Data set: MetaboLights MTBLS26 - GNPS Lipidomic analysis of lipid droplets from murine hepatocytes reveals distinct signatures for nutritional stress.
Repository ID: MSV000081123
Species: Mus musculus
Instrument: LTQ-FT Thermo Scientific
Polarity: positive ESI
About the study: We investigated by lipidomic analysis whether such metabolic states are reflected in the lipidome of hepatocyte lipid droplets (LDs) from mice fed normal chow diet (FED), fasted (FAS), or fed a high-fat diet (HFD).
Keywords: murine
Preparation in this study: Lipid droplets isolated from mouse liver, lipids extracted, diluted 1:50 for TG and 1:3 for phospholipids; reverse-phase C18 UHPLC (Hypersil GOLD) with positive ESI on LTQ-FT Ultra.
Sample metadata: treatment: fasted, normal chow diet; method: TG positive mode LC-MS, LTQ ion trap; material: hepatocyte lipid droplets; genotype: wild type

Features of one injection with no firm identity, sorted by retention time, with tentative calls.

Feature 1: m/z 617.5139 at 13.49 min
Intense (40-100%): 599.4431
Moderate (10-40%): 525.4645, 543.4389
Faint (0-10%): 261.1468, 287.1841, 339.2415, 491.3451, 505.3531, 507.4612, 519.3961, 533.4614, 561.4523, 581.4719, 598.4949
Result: Tentative composition C39H69O5+. Much of the strong signal is not assigned to this ion.

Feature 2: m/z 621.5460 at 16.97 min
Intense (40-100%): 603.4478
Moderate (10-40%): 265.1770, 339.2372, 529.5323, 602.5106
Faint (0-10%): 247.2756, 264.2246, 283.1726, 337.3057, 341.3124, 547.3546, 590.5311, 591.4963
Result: Tentative composition C39H73O5+. Another ion of the same compound would help confirm this. Much of the strong signal is not assigned to this ion.

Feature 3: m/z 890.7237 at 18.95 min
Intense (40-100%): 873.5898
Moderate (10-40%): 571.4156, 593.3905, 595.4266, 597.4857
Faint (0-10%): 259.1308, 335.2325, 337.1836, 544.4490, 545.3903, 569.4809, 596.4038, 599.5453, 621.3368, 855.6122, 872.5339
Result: Tentative composition C57H96NO6+. Much of the strong signal is not assigned to this ion.

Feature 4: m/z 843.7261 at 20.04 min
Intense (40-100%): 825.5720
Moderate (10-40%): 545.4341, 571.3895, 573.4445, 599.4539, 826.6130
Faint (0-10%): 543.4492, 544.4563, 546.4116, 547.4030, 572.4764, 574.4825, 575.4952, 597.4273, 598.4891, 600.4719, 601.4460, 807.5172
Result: Tentative composition C53H96NO6+. The selected precursor is its M+1 isotope peak.

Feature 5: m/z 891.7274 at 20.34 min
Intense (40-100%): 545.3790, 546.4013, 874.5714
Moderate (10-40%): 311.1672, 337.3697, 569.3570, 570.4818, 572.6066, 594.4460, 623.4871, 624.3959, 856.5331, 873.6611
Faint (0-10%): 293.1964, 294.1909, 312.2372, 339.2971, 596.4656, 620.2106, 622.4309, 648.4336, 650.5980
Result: Tentative composition C57H96NO6+. The selected precursor is its M+1 isotope peak.

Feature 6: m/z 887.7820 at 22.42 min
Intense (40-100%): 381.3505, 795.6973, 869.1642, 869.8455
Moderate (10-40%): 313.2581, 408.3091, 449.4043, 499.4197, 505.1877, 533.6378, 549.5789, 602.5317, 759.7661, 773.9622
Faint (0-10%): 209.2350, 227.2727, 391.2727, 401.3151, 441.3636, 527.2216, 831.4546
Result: Tentative composition C55H103N2O6+. Another ion of the same compound would help confirm this. Much of the strong signal is not assigned to this ion.

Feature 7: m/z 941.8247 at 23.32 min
Intense (40-100%): 575.4634 [C36H63O5+], 577.5331, 601.4974 [C37H65N2O4+], 895.6765
Faint (0-10%): 321.3116, 576.7637, 602.0000, 613.4119, 631.5455 [C39H71N2O4+], 641.6364, 924.3636
Result: Tentative composition C59H109N2O6+. Another ion of the same compound would help confirm this.

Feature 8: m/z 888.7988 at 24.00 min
Intense (40-100%): 589.4871 [C37H65O5+], 591.4847, 601.4013, 603.5012 [C38H67O5+], 615.5781, 871.7204
Moderate (10-40%): 313.2700, 339.0493, 575.4635 [C36H63O5+], 588.9418, 605.7473, 606.6589 [C41H84NO+], 619.5627 [C40H75O4+], 787.6537, 869.6497, 870.9165
Faint (0-10%): 528.6736, 538.3915, 573.1943, 604.6094, 617.3365, 854.1677
Result: Tentative composition C56H106NO6+.
